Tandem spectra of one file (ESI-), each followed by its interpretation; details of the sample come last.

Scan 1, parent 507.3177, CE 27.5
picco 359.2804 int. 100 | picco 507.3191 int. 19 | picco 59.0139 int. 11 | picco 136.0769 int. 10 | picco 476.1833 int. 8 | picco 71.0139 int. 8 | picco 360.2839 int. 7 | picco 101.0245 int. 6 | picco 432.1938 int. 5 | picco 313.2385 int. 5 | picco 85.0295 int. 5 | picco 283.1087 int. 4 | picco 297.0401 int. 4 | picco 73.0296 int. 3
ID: Ranked ion formulas (unconfirmed): C25H47O10- (64% of fragment height). Under C25H47O10-: fragment formulas: 359.2804 C20H39O5-, 313.2385 C18H33O4-, 101.0245 C4H5O3-, 85.0295 C4H5O2-, 71.0139 C3H3O2-, 59.0139 C2H3O2-.

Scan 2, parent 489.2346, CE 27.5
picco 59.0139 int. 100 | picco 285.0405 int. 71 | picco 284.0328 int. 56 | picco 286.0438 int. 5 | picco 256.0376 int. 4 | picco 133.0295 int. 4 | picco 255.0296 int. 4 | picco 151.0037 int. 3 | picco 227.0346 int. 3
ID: Tentative composition C23H37O11-.

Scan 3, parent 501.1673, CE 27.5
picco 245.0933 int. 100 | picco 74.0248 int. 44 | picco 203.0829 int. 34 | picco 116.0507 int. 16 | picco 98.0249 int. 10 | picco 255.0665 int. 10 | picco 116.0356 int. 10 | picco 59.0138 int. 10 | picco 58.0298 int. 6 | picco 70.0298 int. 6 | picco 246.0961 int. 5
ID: Ranked ion formulas (unconfirmed): C28H25N2O7- (91% of fragment height). Top candidate: [M-H]- of C28H26N2O7. Under C28H25N2O7-: fragments: 255.0665 C15H11O4-, 245.0933 C13H13N2O3-, 203.0829 C11H11N2O2-, 116.0507 C8H6N-, 116.0356 C4H6NO3-, 98.0249 C4H4NO2-, 74.0248 C2H4NO2-, 70.0298 C3H4NO-, 59.0138 C2H3O2-, 58.0298 C2H4NO-.

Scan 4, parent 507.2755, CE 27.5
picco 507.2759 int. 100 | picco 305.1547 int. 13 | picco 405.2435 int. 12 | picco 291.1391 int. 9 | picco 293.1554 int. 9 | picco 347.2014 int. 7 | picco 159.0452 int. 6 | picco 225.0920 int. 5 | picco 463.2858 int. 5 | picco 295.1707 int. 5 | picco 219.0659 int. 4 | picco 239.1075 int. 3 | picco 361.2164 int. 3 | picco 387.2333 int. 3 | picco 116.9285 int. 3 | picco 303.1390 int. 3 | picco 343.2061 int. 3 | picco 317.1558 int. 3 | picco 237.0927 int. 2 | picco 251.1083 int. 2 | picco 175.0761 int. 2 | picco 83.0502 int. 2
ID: Tentative composition C31H39O6-.
Peaks:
- m/z 507.2759 C31H39O6- (precursor)
- m/z 463.2858 C30H39O4- loss of CO2
- m/z 405.2435 C27H33O3- loss of C4H6O3
- m/z 387.2333 C27H31O2- loss of C4H8O4
- m/z 347.2014 C24H27O2- loss of C7H12O4
- m/z 317.1558 C22H21O2- loss of C9H18O4
- m/z 305.1547 C21H21O2-
- m/z 303.1390 C21H19O2-
- m/z 295.1707 C20H23O2-
- m/z 293.1554 C20H21O2-
- m/z 291.1391 C20H19O2-
- m/z 251.1083 C17H15O2-
- m/z 239.1075 C16H15O2-
- m/z 237.0927 C16H13O2-
- m/z 225.0920 C15H13O2-
- m/z 219.0659 C12H11O4-
- m/z 175.0761 C11H11O2-
- m/z 159.0452 C10H7O2-
- m/z 83.0502 C5H7O-

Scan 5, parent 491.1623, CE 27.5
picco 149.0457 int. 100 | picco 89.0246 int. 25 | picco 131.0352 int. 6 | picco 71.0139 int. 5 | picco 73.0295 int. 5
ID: Ranked ion formulas (unconfirmed): C30H23N2O5- (95% of fragment height). Fragments with one fitting formula: 149.0457 C5H9O5-, 131.0352 C5H7O4-, 89.0246 C3H5O3-, 71.0139 C3H3O2-. Commonly read as 89.0246 (lactate), though other structures fit.

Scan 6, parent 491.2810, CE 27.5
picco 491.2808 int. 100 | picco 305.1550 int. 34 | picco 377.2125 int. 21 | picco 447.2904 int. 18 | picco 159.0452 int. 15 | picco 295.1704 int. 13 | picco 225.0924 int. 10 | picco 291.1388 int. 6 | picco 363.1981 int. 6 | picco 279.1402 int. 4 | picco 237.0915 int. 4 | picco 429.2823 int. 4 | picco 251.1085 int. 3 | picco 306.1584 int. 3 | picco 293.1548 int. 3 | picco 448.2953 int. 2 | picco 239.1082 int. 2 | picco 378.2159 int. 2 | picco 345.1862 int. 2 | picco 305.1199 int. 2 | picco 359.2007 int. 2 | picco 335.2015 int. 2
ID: Tentative composition C31H39O5-.
Peaks:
- m/z 491.2808 C31H39O5- (precursor)
- m/z 447.2904 C30H39O3- loss of CO2
- m/z 377.2125 C25H29O3- loss of C6H10O2
- m/z 363.1981 C24H27O3- loss of C7H12O2
- m/z 345.1862 C24H25O2- loss of C7H14O3
- m/z 335.2015 C23H27O2- loss of C8H12O3
- m/z 305.1550 C21H21O2- loss of C10H18O3
- m/z 295.1704 C20H23O2- loss of C11H16O3
- m/z 293.1548 C20H21O2- loss of C11H18O3
- m/z 291.1388 C20H19O2-
- m/z 279.1402 C19H19O2-
- m/z 251.1085 C17H15O2-
- m/z 239.1082 C16H15O2-
- m/z 237.0915 C16H13O2-
- m/z 225.0924 C15H13O2-
- m/z 159.0452 C10H7O2-

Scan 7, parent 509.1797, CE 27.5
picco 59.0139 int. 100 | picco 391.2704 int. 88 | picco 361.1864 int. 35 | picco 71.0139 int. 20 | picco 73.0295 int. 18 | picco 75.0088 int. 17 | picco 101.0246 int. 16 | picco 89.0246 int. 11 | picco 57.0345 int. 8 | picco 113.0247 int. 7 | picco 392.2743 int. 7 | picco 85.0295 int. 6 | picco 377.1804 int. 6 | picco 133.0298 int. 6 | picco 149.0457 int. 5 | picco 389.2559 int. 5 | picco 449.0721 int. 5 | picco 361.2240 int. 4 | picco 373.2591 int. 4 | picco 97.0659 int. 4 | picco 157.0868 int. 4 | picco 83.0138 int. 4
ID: Fragments with one fitting formula: 149.0457 C5H9O5-, 113.0247 C5H5O3-, 101.0246 C4H5O3-, 89.0246 C3H5O3-, 85.0295 C4H5O2-, 75.0088 C2H3O3-, 73.0295 C3H5O2-, 71.0139 C3H3O2-, 59.0139 C2H3O2-, 57.0345 C3H5O-.

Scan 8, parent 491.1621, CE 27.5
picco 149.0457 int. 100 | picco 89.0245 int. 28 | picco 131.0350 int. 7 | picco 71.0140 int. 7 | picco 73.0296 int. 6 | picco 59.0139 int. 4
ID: Ranked ion formulas (unconfirmed): C30H23N2O5- (97% of fragment height). Fragments with one fitting formula: 149.0457 C5H9O5-, 131.0350 C5H7O4-, 89.0245 C3H5O3-, 73.0296 C3H5O2-, 71.0140 C3H3O2-. Commonly read as 89.0245 (lactate), though other structures fit.

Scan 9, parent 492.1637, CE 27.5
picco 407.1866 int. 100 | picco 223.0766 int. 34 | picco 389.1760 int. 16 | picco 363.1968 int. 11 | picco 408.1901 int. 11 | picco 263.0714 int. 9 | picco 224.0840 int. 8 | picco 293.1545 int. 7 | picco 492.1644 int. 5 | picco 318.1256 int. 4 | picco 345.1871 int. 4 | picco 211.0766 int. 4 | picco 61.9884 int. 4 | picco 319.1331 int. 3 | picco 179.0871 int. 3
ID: Ranked ion formulas (unconfirmed): C23H30N3O5S2- (90% of fragment height). Top candidate: [M-H]- of C23H31N3O5S2.

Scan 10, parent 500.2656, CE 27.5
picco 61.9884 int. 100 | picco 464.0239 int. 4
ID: Tentative composition C28H38NO7-.

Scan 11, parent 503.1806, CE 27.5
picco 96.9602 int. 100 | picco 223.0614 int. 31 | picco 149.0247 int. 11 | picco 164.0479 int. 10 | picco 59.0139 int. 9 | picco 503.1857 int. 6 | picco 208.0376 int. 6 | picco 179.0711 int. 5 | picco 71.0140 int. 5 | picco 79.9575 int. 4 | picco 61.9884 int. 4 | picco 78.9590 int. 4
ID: Fragments with one fitting formula: 71.0140 C3H3O2-, 59.0139 C2H3O2-.

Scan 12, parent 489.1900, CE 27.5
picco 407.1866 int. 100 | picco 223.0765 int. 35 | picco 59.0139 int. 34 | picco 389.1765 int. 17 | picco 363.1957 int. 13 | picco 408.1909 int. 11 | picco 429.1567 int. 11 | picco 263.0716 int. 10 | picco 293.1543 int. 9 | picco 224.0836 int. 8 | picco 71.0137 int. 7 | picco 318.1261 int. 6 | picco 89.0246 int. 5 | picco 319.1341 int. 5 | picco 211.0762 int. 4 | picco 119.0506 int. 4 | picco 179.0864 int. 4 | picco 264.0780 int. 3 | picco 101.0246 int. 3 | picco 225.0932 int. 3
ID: Fragments with one fitting formula: 71.0137 C3H3O2-, 59.0139 C2H3O2-.

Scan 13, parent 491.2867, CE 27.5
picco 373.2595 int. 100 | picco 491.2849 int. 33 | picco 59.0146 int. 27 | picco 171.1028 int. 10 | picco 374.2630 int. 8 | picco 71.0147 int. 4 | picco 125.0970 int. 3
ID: Tentative composition C24H43O10-.
Peaks:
- m/z 491.2849 C24H43O10- (precursor)
- m/z 373.2595 C20H37O6- loss of C4H6O4
- m/z 171.1028 C9H15O3-
- m/z 59.0146 C2H3O2-

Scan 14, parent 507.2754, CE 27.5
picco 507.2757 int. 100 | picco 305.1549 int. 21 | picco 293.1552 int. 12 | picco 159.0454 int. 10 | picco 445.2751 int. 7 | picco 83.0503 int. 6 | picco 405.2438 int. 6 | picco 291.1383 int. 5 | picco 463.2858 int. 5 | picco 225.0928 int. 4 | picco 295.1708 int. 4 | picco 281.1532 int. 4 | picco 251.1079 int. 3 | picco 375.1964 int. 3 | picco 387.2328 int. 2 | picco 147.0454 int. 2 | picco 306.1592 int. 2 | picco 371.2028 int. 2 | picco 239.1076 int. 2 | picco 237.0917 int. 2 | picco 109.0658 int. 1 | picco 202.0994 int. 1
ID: C31H39O6-; most likely C31H40O6 as [M-H]-. No structure assigned.
Peaks:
- m/z 507.2757 C31H39O6- (precursor)
- m/z 463.2858 C30H39O4- loss of CO2
- m/z 445.2751 C30H37O3- loss of CH2O3
- m/z 405.2438 C27H33O3- loss of C4H6O3
- m/z 387.2328 C27H31O2- loss of C4H8O4
- m/z 375.1964 C25H27O3- loss of C6H12O3
- m/z 371.2028 C26H27O2- loss of C5H12O4
- m/z 305.1549 C21H21O2-
- m/z 295.1708 C20H23O2-
- m/z 293.1552 C20H21O2-
- m/z 251.1079 C17H15O2-
- m/z 239.1076 C16H15O2-
- m/z 237.0917 C16H13O2-
- m/z 225.0928 C15H13O2-
- m/z 159.0454 C10H7O2-
- m/z 147.0454 C9H7O2-
- m/z 109.0658 C7H9O-
- m/z 83.0503 C5H7O-

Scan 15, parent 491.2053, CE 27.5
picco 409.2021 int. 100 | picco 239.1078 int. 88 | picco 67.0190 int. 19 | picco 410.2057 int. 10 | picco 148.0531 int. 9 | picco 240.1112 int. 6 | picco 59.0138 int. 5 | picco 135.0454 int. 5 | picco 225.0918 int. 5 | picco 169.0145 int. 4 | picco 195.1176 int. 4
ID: Fragments with one fitting formula: 67.0190 C4H3O-, 59.0138 C2H3O2-.

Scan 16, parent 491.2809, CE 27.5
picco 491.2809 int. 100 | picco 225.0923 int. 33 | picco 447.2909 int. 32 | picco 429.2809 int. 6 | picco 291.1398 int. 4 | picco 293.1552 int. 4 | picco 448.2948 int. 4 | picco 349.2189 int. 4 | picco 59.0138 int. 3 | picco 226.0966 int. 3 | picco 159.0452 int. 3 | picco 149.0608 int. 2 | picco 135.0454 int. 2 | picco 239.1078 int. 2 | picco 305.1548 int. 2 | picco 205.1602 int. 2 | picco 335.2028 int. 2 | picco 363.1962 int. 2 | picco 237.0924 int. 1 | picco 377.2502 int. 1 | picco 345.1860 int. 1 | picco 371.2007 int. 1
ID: C31H39O5-; most likely C31H40O5 as [M-H]-. No structure assigned.
Peaks:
- m/z 491.2809 C31H39O5- (precursor)
- m/z 447.2909 C30H39O3- loss of CO2
- m/z 429.2809 C30H37O2- loss of CH2O3
- m/z 363.1962 C24H27O3- loss of C7H12O2
- m/z 335.2028 C23H27O2- loss of C8H12O3
- m/z 305.1548 C21H21O2- loss of C10H18O3
- m/z 293.1552 C20H21O2- loss of C11H18O3
- m/z 291.1398 C20H19O2-
- m/z 239.1078 C16H15O2-
- m/z 225.0923 C15H13O2-
- m/z 205.1602 C14H21O-
- m/z 159.0452 C10H7O2-
- m/z 149.0608 C9H9O2-
- m/z 135.0454 C8H7O2-
- m/z 59.0138 C2H3O2-

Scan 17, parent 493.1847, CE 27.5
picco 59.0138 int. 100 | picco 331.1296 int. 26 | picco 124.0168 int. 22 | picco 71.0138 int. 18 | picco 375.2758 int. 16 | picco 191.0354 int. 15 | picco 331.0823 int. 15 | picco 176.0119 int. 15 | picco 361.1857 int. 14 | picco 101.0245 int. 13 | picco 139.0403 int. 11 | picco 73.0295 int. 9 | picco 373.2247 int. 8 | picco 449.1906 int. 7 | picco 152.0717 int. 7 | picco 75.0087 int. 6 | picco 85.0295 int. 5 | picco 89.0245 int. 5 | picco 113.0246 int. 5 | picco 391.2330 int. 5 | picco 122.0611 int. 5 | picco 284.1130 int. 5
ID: Fragments with one fitting formula: 152.0717 C8H10NO2-, 139.0403 C7H7O3-, 113.0246 C5H5O3-, 101.0245 C4H5O3-, 89.0245 C3H5O3-, 85.0295 C4H5O2-, 75.0087 C2H3O3-, 73.0295 C3H5O2-, 71.0138 C3H3O2-, 59.0138 C2H3O2-.

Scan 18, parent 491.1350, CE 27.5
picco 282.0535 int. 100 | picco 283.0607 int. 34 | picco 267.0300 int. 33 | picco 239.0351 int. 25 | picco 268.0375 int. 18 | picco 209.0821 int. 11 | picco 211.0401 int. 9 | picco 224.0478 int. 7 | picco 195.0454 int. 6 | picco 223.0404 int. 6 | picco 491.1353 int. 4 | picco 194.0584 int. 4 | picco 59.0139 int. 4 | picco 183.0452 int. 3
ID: [M-H]- of C27H24O9; best candidate, uncertain: COc1ccc(-c2coc3c4c(ccc3c2=O)OC(c2cc(OC)c(O)c(OC)c2)C(CO)O4)cc1. Class: Isoflavonoids.
Ranked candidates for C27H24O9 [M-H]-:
- COc1ccc(-c2coc3c4c(ccc3c2=O)OC(c2cc(OC)c(O)c(OC)c2)C(CO)O4)cc1 (0.55)
- other (0.45)
Peaks:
- m/z 491.1353 C27H23O9- (precursor)
- m/z 283.0607 C16H11O5-
- m/z 282.0535 C16H10O5-•
- m/z 268.0375 C15H8O5-•
- m/z 211.0401 C13H7O3-
- m/z 209.0821 C11H13O4-
- m/z 195.0454 C13H7O2-

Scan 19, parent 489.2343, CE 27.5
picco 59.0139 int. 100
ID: Tentative composition C23H37O11-.
Peaks:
- m/z 59.0139 C2H3O2-

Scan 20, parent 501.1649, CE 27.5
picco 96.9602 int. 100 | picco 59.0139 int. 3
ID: Ranked ion formulas (unconfirmed): C19H33O13S- (92% of fragment height).

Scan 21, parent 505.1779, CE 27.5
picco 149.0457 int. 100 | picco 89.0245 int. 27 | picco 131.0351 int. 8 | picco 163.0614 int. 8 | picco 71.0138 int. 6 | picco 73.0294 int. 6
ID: Tentative composition C18H33O16-.
Ranked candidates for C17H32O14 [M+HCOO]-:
- CC1OC(OC(C(O)CO)C(OC2OCC(O)C(O)C2O)C(O)CO)C(O)C(O)C1O (in silico) (0.11)
- other (0.89)
Peaks:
- m/z 163.0614 C6H11O5-
- m/z 149.0457 C5H9O5-
- m/z 131.0351 C5H7O4-
- m/z 89.0245 C3H5O3-
- m/z 73.0294 C3H5O2-
- m/z 71.0138 C3H3O2-

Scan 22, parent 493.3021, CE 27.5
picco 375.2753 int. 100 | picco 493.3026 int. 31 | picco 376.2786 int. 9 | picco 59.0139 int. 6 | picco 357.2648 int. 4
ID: Tentative composition C24H45O10-.
Peaks:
- m/z 493.3026 C24H45O10- (precursor)
- m/z 375.2753 C20H39O6- loss of C4H6O4
- m/z 59.0139 C2H3O2-

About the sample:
Species named by the depositors: Amorpha fruticosa
Instrument: Q Exactive
Dataset: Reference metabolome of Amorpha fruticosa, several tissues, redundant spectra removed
